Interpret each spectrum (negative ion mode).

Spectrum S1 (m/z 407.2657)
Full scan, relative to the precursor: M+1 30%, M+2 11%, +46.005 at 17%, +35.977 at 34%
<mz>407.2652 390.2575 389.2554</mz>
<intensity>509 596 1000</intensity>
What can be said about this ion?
Composition C20H39O8-; not identified further. A better scan would help confirm this. Observed at 549 s.
Fragment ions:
  389.2554 C20H37O7- (H2O lost)
  407.2652 precursor

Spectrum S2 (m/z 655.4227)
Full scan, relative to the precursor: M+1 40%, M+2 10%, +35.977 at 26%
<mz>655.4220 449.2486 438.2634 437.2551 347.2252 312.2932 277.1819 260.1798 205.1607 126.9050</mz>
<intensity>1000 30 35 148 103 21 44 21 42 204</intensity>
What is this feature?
Ion C39H59O8-, likely [M-H]- of C39H60O8; structure open. Observed at 550 s.

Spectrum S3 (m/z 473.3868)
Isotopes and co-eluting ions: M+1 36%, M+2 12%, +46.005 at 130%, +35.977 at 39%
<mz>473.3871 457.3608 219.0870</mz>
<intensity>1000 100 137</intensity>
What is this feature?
Best ion formula, uncertain: C27H53O6-. This ion alone may not settle the call. Observed at 550 s.
Fragment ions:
  219.0870 C9H15O6-
  473.3871 precursor

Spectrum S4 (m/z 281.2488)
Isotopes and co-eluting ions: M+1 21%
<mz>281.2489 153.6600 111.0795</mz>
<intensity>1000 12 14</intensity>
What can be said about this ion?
Composition C18H33O2-; not identified further. A better scan would help confirm this. Observed at 552 s.

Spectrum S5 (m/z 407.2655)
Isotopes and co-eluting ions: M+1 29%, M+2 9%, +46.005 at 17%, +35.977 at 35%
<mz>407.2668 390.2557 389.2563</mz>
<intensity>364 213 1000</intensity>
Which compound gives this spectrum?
Composition C20H39O8-; not identified further. A better scan would help confirm this. Observed at 552 s.

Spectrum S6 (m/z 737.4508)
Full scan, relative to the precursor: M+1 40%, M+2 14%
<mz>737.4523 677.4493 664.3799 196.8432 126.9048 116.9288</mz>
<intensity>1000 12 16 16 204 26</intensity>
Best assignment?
Best ion formula, uncertain: C37H69O12S-. A better scan would help confirm this. Observed at 554 s.

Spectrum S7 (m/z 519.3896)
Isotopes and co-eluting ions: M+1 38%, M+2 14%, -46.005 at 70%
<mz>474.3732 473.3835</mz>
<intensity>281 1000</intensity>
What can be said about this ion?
Composition C28H55O8-; not identified further. A better scan would help confirm this. Observed at 554 s.
Fragment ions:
  473.3835 C27H53O6- (CH2O2 lost)

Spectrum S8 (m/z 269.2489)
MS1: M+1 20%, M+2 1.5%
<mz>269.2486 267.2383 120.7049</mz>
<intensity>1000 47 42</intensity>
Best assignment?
Composition C17H33O2-; not identified further. A better scan would help confirm this. Observed at 556 s.

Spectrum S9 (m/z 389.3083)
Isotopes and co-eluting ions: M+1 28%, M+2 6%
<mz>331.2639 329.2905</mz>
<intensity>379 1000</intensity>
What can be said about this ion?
Composition C25H41O3-; not identified further. A better scan would help confirm this. Much of the strong signal is not assigned to this ion. Observed at 556 s.

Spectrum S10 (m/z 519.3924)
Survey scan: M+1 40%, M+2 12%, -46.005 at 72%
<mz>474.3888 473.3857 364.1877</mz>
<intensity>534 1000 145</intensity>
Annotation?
Composition C28H55O8-; not identified further. A better scan would help confirm this. Observed at 558 s.
Fragment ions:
  473.3857 C27H53O6- (CH2O2 lost)

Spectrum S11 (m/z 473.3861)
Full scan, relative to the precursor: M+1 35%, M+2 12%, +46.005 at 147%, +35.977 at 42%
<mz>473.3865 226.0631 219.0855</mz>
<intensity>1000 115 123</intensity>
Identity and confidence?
Best ion formula, uncertain: C27H53O6-. This ion alone may not settle the call. Observed at 563 s.

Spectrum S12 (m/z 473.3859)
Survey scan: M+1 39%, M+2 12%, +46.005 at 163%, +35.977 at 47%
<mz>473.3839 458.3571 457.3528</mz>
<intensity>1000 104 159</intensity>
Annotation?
Best ion formula, uncertain: C27H53O6-. This ion alone may not settle the call. Observed at 565 s.
Fragment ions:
  457.3528 C26H49O6- (CH4 lost)
  473.3839 precursor

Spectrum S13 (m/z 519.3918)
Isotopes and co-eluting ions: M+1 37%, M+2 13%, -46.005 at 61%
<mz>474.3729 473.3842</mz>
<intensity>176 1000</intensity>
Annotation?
Best ion formula, uncertain: C28H55O8-. A better scan would help confirm this. Observed at 566 s.
Fragment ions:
  473.3842 C27H53O6- (CH2O2 lost)

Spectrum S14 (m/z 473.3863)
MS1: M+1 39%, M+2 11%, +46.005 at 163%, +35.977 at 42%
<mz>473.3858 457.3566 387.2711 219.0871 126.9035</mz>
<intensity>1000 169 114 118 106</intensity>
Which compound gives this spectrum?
Best ion formula, uncertain: C27H53O6-. This ion alone may not settle the call. Observed at 569 s.

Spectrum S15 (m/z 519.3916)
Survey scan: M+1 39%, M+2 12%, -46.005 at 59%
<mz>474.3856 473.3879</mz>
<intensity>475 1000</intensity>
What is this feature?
Composition C28H55O8-; not identified further. A better scan would help confirm this. Observed at 571 s.

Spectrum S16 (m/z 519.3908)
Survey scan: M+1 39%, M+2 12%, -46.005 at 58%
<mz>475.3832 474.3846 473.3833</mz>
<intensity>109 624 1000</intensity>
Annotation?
Composition C28H55O8-; not identified further. A better scan would help confirm this. Observed at 573 s.
Fragment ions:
  473.3833 C27H53O6- (CH2O2 lost)

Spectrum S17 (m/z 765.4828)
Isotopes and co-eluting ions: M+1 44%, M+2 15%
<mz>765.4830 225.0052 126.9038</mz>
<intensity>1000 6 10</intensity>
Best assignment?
Best ion formula, uncertain: C39H73O12S-. A better scan would help confirm this. Observed at 574 s.

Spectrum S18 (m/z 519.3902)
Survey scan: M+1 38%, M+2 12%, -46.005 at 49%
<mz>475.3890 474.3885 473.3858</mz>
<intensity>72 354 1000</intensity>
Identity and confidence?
Best ion formula, uncertain: C28H55O8-. Observed at 575 s.
Fragment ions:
  473.3858 C27H53O6- (CH2O2 lost)

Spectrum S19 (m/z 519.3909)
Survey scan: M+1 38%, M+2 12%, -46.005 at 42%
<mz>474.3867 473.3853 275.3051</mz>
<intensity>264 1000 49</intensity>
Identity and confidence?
Best ion formula, uncertain: C28H55O8-. Observed at 577 s.
Fragment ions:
  473.3853 C27H53O6- (CH2O2 lost)

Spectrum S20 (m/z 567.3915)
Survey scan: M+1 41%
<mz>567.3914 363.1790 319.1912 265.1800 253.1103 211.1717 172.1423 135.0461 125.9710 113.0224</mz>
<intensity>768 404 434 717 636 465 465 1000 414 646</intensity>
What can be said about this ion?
Best ion formula, uncertain: C32H55O8-. A better scan would help confirm this. Observed at 580 s.

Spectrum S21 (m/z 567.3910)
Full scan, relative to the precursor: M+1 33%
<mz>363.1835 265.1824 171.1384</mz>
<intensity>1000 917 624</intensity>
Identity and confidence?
Best ion formula, uncertain: C32H55O8-. Observed at 582 s.

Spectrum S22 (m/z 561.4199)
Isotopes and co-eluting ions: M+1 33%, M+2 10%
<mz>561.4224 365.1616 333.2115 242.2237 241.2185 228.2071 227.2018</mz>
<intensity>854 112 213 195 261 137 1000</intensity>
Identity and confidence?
Best ion formula, uncertain: C31H61O6S-. Observed at 584 s.
Fragment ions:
  227.2018 C14H27O2-
  333.2115 C17H33O4S-
  561.4224 precursor

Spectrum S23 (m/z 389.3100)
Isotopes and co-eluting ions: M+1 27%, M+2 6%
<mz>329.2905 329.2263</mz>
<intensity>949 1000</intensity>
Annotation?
Best ion formula, uncertain: C22H45O3S-. This ion alone may not settle the call. Much of the strong signal is not assigned to this ion. Observed at 586 s.

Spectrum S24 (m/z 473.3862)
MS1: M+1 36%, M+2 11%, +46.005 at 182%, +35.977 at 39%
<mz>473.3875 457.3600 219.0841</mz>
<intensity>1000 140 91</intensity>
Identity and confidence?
Best ion formula, uncertain: C27H53O6-. This ion alone may not settle the call. Observed at 586 s.

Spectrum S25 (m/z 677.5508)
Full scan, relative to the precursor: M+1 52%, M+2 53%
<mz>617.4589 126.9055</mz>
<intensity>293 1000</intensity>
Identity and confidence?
Reads as inorganic or metal-containing ion. Observed at 586 s.

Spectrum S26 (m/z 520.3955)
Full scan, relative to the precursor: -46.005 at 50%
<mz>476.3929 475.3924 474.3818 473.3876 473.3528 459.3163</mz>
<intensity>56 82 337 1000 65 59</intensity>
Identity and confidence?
Composition C28H55O8-; not identified further. The selected precursor is its M+1 isotope peak. Observed at 586 s.

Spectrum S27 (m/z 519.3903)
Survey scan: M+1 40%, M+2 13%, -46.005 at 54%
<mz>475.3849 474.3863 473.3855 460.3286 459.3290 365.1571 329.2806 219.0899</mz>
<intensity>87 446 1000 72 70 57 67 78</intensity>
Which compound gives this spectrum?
Composition C28H55O8-; not identified further. A better scan would help confirm this. Observed at 588 s.
Fragment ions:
  473.3855 C27H53O6- (CH2O2 lost)

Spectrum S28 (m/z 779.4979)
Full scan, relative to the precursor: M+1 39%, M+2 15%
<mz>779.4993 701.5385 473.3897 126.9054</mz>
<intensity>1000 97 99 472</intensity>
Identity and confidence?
Best ion formula, uncertain: C40H75O12S-. A better scan would help confirm this. Observed at 588 s.

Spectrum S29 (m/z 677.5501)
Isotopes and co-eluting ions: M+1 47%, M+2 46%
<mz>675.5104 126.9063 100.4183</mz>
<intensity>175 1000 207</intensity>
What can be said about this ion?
Reads as inorganic or metal-containing ion. A better scan would help confirm this. Observed at 588 s.

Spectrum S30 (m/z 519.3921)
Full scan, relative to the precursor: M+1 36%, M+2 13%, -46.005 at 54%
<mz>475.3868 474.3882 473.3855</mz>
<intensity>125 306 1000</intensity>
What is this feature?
Best ion formula, uncertain: C28H55O8-. Observed at 591 s.
Fragment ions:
  473.3855 C27H53O6- (CH2O2 lost)

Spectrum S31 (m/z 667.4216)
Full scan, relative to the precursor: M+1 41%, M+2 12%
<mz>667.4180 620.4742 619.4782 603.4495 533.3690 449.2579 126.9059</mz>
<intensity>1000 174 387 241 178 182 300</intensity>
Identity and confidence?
Best ion formula, uncertain: C40H59O8-. A better scan would help confirm this. Observed at 591 s.

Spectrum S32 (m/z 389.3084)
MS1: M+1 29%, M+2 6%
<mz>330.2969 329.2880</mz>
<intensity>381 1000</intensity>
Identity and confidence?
Composition C25H41O3-; not identified further. A better scan would help confirm this. Observed at 594 s.

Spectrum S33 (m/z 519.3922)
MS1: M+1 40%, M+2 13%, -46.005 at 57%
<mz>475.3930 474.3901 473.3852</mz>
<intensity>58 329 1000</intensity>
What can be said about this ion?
Best ion formula, uncertain: C28H55O8-. Observed at 595 s.
Fragment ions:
  473.3852 C27H53O6- (CH2O2 lost)

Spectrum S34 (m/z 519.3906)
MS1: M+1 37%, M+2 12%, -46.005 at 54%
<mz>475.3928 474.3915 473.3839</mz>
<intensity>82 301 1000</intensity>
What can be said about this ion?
Best ion formula, uncertain: C28H55O8-. Observed at 599 s.
Fragment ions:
  473.3839 C27H53O6- (CH2O2 lost)

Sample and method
Species: Asparagopsis taxiformis
Acquired on: Bruker timsTOF
Preparation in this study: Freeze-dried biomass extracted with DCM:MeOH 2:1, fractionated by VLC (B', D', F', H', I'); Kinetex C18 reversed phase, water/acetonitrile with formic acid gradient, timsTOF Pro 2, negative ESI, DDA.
Extract: crude extract
Material: gametophyte thalli
Time: Fall
Sampling year: 2022
This injection: chromatography: Reversed phase; Phenomenex Kinetex C18 (50 x 2.1mm,1.7um)
Dataset: Seasonal Signatures in Asparagopsis taxiformis (Rhodophyta) Holobiont: Linking Epiphytic Microbial Communities, Metabolite Profiles, and Bioactivity
